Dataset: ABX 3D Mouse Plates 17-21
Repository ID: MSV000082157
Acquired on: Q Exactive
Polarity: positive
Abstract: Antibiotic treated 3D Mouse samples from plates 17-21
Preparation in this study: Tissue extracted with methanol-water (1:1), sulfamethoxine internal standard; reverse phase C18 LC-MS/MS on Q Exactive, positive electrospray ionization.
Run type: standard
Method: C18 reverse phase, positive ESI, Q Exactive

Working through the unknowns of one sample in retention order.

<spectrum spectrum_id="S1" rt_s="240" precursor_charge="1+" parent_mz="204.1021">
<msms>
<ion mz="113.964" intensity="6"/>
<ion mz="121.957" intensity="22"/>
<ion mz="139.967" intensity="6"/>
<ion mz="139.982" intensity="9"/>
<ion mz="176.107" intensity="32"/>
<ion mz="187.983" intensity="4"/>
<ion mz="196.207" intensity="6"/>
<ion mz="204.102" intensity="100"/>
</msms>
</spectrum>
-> Ion formula probably C12H14NO2+.

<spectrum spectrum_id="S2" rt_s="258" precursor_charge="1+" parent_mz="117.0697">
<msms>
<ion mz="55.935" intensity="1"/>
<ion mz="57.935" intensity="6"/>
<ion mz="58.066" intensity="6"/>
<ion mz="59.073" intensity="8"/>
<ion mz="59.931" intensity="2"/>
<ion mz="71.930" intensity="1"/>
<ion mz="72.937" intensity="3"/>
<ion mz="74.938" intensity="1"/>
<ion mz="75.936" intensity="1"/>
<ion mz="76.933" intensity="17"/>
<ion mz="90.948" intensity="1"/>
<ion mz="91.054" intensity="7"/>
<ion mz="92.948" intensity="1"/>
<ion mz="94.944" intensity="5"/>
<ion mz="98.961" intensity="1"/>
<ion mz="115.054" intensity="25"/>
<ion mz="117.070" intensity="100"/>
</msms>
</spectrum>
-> The ion is C9H9+. Another ion of the same compound would help confirm this.

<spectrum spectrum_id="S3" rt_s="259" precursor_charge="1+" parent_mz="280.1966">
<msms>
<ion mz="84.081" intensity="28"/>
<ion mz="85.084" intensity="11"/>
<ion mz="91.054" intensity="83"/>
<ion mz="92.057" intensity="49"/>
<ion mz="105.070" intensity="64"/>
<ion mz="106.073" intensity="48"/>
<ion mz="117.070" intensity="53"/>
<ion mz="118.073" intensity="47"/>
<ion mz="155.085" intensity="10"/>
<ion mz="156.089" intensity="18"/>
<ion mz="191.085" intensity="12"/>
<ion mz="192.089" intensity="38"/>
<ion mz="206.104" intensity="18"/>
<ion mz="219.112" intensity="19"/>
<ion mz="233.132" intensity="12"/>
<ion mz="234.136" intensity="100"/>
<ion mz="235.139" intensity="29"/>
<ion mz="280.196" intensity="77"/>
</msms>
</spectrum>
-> Ion formula probably C20H24N+. What was isolated is the M+2 isotope of that ion.
